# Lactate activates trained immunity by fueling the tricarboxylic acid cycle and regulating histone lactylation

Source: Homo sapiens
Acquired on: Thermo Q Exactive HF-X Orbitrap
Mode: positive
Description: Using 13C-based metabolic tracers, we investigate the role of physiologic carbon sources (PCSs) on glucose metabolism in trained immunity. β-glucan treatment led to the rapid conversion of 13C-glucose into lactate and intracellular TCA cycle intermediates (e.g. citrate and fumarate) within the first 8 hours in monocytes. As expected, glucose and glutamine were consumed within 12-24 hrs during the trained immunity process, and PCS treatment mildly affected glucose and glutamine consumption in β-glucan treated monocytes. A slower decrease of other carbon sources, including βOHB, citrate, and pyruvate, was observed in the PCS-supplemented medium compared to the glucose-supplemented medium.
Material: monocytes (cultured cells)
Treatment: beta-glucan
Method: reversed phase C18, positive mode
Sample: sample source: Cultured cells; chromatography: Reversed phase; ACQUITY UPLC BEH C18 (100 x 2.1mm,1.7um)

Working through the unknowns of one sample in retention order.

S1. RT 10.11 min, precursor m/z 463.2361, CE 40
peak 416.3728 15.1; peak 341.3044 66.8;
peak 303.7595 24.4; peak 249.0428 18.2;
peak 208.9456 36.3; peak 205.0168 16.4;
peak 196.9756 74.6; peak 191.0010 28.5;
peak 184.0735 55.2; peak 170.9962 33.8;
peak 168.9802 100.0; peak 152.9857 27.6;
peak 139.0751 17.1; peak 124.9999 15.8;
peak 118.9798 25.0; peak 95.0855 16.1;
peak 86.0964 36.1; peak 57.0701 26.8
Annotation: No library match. No formula scored well. Low-mass fragments fit 95.0855 C7H11+, 86.0964 C5H12N+, 57.0701 C4H9+.

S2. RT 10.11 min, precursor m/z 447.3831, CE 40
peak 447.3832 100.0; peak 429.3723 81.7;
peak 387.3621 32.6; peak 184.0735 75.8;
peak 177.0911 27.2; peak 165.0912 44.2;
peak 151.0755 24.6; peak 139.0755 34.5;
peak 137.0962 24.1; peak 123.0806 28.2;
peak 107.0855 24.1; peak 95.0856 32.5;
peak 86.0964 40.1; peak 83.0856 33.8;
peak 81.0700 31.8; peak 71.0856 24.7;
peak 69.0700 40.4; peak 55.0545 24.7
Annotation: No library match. No formula scored well. Neutral losses: H2O to 429.3723, C2H4O2 to 387.3621. Low-mass fragments fit 137.0962 C9H13O+, 123.0806 C8H11O+, 107.0855 C8H11+, 95.0856 C7H11+, 86.0964 C5H12N+, 83.0856 C6H11+, 81.0700 C6H9+, 71.0856 C5H11+, 69.0700 C5H9+, 55.0545 C4H7+.

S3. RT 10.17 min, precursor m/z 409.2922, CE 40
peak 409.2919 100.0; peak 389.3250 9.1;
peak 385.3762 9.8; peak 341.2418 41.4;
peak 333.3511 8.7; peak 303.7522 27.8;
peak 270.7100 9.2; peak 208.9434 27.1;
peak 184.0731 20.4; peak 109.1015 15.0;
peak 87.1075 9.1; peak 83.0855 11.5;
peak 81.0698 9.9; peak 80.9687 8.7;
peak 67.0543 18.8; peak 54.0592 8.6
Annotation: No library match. No formula scored well. Low-mass fragments fit 109.1015 C8H13+, 83.0855 C6H11+, 81.0698 C6H9+, 67.0543 C5H7+.

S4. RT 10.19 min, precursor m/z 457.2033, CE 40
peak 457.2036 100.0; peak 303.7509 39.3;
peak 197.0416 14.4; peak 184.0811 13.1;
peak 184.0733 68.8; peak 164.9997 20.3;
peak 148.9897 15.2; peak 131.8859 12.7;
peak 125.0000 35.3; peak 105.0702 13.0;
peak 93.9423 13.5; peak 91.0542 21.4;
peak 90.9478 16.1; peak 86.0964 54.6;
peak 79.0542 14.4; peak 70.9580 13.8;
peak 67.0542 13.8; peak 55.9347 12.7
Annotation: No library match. No formula scored well. Low-mass fragments fit 105.0702 C8H9+, 91.0542 C7H7+, 86.0964 C5H12N+, 79.0542 C6H7+, 67.0542 C5H7+. Possible markers: 91.0542 (benzyl or tropylium).

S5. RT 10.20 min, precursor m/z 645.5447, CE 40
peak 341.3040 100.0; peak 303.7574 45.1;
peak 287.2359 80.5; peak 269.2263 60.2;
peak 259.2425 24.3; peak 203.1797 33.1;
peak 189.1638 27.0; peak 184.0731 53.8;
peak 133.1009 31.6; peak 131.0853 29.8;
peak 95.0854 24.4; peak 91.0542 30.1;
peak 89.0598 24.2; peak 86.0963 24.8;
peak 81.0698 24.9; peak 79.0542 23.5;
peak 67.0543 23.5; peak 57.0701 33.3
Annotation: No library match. No formula scored well. Low-mass fragments fit 133.1009 C10H13+, 131.0853 C10H11+, 95.0854 C7H11+, 91.0542 C7H7+, 89.0598 C4H9O2+, 86.0963 C5H12N+, 81.0698 C6H9+, 79.0542 C6H7+, 67.0543 C5H7+, 57.0701 C4H9+. Possible markers: 91.0542 (benzyl or tropylium), 89.0598 (polyethylene glycol unit).

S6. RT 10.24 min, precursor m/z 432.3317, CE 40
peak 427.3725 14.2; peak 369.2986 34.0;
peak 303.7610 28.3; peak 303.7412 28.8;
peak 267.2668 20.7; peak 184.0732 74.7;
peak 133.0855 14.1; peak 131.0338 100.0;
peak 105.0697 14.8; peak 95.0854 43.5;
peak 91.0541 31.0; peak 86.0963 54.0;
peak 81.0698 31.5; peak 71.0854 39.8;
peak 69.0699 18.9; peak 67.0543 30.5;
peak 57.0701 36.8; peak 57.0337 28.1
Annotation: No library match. No formula scored well. Low-mass fragments fit 105.0697 C8H9+, 95.0854 C7H11+, 91.0541 C7H7+, 86.0963 C5H12N+, 81.0698 C6H9+, 71.0854 C5H11+, 69.0699 C5H9+, 67.0543 C5H7+, 57.0701 C4H9+, 57.0337 C3H5O+. Possible markers: 91.0541 (benzyl or tropylium).

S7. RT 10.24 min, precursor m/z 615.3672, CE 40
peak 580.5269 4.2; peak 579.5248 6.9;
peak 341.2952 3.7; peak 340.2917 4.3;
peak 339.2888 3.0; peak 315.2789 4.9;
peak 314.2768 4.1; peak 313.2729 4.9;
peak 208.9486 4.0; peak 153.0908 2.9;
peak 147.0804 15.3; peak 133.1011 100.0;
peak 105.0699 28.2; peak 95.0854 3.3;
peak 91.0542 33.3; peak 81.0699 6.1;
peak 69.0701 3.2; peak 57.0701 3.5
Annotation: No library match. No formula scored well. Low-mass fragments fit 133.1011 C10H13+, 105.0699 C8H9+, 91.0542 C7H7+, 81.0699 C6H9+. Possible markers: 91.0542 (benzyl or tropylium).

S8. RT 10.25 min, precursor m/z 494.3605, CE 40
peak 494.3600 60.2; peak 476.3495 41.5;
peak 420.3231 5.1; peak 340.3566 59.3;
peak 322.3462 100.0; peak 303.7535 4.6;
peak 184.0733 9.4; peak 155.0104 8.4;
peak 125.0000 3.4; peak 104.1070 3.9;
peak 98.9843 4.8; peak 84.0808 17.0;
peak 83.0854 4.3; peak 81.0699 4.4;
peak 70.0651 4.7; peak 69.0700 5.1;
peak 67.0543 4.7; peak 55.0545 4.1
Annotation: Likely the lipid LPE O-20:1 (C25H52NO6P, [M+H]+).
Assigned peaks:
  m/z 494.3600 precursor
  m/z 476.3495 C25H51NO5P+ (loss of H2O)
  m/z 420.3231 C22H47NO4P+ (loss of C3H6O2)
  m/z 340.3566 C22H46NO+
  m/z 322.3462 C22H44N+
  m/z 155.0104 C3H8O5P+
  m/z 98.9843 H4O4P+
  m/z 84.0808 C5H10N+
  m/z 83.0854 C6H11+
  m/z 81.0699 C6H9+
  m/z 70.0651 C4H8N+
  m/z 69.0700 C5H9+
  m/z 67.0543 C5H7+
  m/z 55.0545 C4H7+

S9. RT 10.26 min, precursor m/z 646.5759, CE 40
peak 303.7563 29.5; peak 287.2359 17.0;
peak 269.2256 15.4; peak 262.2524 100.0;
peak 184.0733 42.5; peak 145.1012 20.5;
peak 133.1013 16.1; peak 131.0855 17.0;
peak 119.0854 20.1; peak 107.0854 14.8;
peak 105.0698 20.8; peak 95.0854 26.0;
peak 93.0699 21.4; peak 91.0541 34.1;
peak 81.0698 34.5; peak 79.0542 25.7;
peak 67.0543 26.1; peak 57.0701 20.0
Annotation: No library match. No formula scored well. Low-mass fragments fit 145.1012 C11H13+, 133.1013 C10H13+, 131.0855 C10H11+, 119.0854 C9H11+, 107.0854 C8H11+, 105.0698 C8H9+, 95.0854 C7H11+, 93.0699 C7H9+, 91.0541 C7H7+, 81.0698 C6H9+, 79.0542 C6H7+, 67.0543 C5H7+, 57.0701 C4H9+. Possible markers: 91.0541 (benzyl or tropylium).

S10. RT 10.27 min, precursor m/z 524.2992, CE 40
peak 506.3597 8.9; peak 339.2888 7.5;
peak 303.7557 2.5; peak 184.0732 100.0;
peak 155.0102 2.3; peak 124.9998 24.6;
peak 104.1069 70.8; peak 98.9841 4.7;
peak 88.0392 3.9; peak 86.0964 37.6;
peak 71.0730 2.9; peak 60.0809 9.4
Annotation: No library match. Ranked ion formulas (unconfirmed): C24H47NO9P+ (score 0.21, explains 90%). Low-mass fragments fit 104.1069 C5H14NO+, 86.0964 C5H12N+, 60.0809 C3H10N+. Possible markers: 104.1069 (choline). The spectrum may be mixed.

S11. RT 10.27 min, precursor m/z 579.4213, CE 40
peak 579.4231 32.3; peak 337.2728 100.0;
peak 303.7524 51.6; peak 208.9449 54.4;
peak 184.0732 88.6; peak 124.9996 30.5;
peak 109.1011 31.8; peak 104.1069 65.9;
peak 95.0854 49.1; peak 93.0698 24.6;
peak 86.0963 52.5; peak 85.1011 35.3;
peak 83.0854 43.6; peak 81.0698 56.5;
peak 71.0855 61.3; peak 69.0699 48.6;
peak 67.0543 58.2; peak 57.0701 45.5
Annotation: Likely the lipid LPC 22:1 (C30H60NO7P, [M+H]+). What was isolated is the M+1 isotope of that ion. The spectrum may be mixed.

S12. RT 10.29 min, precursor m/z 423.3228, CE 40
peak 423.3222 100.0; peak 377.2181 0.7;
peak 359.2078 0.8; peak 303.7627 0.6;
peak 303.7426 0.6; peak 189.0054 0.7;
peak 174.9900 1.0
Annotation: Composition C27H44NaO2+; not identified further. Another ion of the same compound would help confirm this.

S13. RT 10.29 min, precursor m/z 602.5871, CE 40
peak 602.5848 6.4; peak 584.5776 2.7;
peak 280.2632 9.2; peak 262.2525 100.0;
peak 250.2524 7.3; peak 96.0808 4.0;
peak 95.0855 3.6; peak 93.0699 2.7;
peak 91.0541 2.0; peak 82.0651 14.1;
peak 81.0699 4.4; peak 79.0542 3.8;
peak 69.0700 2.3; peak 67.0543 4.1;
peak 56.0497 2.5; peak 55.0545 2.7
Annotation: Tentatively the lipid Cer 40:2;O2 (C40H77NO3, [M+H-H2O]+).
Assigned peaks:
  m/z 602.5848 precursor
  m/z 280.2632 C18H34NO+
  m/z 262.2525 C18H32N+
  m/z 250.2524 C17H32N+
  m/z 96.0808 C6H10N+
  m/z 82.0651 C5H8N+
  m/z 81.0699 C6H9+
  m/z 67.0543 C5H7+

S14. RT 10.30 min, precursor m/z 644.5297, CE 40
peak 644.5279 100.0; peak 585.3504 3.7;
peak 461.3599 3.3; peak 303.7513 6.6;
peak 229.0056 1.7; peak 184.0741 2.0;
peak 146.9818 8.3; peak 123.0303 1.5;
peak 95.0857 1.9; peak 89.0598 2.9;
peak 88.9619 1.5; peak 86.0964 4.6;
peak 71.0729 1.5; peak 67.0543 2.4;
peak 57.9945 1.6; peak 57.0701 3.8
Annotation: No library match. No formula scored well. Low-mass fragments fit 95.0857 C7H11+, 89.0598 C4H9O2+, 86.0964 C5H12N+, 67.0543 C5H7+, 57.0701 C4H9+. Possible markers: 89.0598 (polyethylene glycol unit). The spectrum may be mixed.

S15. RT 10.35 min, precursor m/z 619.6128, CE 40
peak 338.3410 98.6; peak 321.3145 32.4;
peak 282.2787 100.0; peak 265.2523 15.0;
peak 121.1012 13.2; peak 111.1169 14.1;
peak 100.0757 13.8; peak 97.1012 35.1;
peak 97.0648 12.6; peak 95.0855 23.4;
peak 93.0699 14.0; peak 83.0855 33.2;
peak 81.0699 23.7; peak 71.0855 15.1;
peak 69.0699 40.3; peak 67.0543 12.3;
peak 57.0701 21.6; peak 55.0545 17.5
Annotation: Ion C40H79N2O2+, likely [M+H]+ of C40H78N2O2; structure open.
Assigned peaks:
  m/z 338.3410 C22H44NO+
  m/z 321.3145 C22H41O+
  m/z 282.2787 C18H36NO+
  m/z 265.2523 C18H33O+
  m/z 121.1012 C9H13+
  m/z 111.1169 C8H15+
  m/z 100.0757 C5H10NO+
  m/z 97.1012 C7H13+
  m/z 97.0648 C6H9O+
  m/z 95.0855 C7H11+
  m/z 93.0699 C7H9+
  m/z 83.0855 C6H11+
  m/z 81.0699 C6H9+
  m/z 71.0855 C5H11+
  m/z 69.0699 C5H9+
  m/z 67.0543 C5H7+
  m/z 57.0701 C4H9+
  m/z 55.0545 C4H7+

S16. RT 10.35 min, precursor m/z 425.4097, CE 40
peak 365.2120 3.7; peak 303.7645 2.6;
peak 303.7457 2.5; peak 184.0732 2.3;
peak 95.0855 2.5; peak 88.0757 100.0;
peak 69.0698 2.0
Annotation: Tentative composition C26H53N2O2+.
Assigned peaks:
  m/z 88.0757 C4H10NO+

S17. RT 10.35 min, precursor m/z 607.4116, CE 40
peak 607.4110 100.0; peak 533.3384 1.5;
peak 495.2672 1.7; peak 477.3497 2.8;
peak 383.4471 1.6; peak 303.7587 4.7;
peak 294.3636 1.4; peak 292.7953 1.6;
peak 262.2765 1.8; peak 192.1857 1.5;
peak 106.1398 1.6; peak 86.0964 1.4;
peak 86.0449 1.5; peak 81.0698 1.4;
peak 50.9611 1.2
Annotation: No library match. No formula scored well. Low-mass fragments fit 86.0964 C5H12N+, 81.0698 C6H9+. Possible markers: 86.0964 (leucine or isoleucine immonium).

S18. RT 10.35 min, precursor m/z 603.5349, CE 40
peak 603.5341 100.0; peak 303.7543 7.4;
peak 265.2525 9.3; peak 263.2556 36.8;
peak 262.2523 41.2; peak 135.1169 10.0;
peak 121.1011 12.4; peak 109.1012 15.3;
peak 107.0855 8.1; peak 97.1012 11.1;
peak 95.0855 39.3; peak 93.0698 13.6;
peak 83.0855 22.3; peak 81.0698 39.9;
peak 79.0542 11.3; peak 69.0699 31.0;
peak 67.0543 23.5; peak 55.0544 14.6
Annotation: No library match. No formula scored well. Low-mass fragments fit 135.1169 C10H15+, 121.1011 C9H13+, 109.1012 C8H13+, 107.0855 C8H11+, 97.1012 C7H13+, 95.0855 C7H11+, 93.0698 C7H9+, 83.0855 C6H11+, 81.0698 C6H9+, 79.0542 C6H7+, 69.0699 C5H9+, 67.0543 C5H7+, 55.0544 C4H7+.

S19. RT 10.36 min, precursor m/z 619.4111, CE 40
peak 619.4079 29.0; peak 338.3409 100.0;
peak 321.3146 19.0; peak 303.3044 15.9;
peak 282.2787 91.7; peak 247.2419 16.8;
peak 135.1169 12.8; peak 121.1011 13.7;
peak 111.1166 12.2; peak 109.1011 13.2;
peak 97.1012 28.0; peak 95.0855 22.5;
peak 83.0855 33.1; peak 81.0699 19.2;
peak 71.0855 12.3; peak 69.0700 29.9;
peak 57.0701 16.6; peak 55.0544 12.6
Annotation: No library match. Ranked ion formulas (unconfirmed): C38H55N2O5+ (score 0.20, explains 100%). Low-mass fragments fit 135.1169 C10H15+, 121.1011 C9H13+, 111.1166 C8H15+, 109.1011 C8H13+, 97.1012 C7H13+, 95.0855 C7H11+, 83.0855 C6H11+, 81.0699 C6H9+, 71.0855 C5H11+, 69.0700 C5H9+, 57.0701 C4H9+, 55.0544 C4H7+. The spectrum may be mixed.

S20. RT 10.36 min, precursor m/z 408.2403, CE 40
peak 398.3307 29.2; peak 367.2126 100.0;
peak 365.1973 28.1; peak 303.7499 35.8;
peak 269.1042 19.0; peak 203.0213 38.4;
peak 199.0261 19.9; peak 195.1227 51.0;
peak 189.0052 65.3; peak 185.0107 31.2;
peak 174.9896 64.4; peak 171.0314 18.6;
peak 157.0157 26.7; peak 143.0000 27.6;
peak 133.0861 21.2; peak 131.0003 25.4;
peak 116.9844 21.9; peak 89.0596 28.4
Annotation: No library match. No formula scored well. Low-mass fragments fit 133.0861 C6H13O3+, 89.0596 C4H9O2+. Possible markers: 133.0861 (polyethylene glycol unit), 89.0596 (polyethylene glycol unit).

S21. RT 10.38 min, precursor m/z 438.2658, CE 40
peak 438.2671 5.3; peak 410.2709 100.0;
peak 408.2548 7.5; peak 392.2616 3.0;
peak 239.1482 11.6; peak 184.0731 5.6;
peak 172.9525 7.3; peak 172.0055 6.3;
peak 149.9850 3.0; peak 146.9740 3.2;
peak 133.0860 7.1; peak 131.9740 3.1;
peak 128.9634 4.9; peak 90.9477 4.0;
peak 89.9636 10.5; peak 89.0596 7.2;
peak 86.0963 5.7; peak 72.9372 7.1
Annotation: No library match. Ranked ion formulas (unconfirmed): C24H40NO4S+ (score 0.15, explains 57%). Neutral losses: CO to 410.2709. Low-mass fragments fit 133.0860 C6H13O3+, 89.0596 C4H9O2+, 86.0963 C5H12N+.

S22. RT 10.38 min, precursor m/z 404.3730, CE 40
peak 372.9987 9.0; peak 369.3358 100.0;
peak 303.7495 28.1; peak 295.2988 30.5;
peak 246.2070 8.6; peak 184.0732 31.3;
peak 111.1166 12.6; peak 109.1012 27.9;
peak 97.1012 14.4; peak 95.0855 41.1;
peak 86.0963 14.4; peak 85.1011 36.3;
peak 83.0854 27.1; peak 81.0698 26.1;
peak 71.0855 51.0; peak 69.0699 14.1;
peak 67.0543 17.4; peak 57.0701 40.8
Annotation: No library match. Ranked ion formulas (unconfirmed): C23H50NO4+ (score 0.86, explains 86%). Under C23H50NO4+: main product ions: 369.3358 C23H45O3+, 295.2988 C20H39O+, 246.2070 C13H28NO3+, 111.1166 C8H15+, 109.1012 C8H13+, 97.1012 C7H13+, 95.0855 C7H11+, 85.1011 C6H13+, 83.0854 C6H11+, 81.0698 C6H9+, 71.0855 C5H11+, 69.0699 C5H9+, 67.0543 C5H7+, 57.0701 C4H9+. Neutral losses: H2O + NH3 to 369.3358.

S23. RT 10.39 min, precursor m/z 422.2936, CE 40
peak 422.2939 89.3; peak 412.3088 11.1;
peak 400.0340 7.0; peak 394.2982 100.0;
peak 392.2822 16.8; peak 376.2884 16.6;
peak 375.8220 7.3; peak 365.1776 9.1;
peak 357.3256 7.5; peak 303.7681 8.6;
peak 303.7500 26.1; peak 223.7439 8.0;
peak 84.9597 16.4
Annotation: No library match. Ranked ion formulas (unconfirmed): C21H44NO5S+ (score 0.18, explains 38%). Neutral losses: CO to 394.2982, CH2O to 392.2822, CH2O2 to 376.2884.

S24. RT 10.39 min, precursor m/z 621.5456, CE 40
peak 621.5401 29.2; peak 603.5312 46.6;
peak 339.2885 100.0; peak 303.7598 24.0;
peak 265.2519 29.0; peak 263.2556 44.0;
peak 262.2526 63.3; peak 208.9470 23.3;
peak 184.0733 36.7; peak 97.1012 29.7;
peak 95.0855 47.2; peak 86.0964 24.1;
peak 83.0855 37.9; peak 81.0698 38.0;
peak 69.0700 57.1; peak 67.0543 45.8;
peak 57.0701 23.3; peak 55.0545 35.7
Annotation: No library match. No formula scored well. Low-mass fragments fit 97.1012 C7H13+, 95.0855 C7H11+, 86.0964 C5H12N+, 83.0855 C6H11+, 81.0698 C6H9+, 69.0700 C5H9+, 67.0543 C5H7+, 57.0701 C4H9+, 55.0545 C4H7+. The spectrum may be mixed.

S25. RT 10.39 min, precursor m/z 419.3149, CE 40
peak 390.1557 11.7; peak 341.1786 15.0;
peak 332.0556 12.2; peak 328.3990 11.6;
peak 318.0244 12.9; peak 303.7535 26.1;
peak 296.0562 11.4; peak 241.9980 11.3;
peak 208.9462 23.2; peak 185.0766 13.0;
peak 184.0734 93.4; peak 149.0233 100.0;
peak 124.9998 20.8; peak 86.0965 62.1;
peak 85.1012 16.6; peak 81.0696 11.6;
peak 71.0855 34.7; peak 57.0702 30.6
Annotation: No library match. No formula scored well. Low-mass fragments fit 86.0965 C5H12N+, 85.1012 C6H13+, 81.0696 C6H9+, 71.0855 C5H11+, 57.0702 C4H9+.
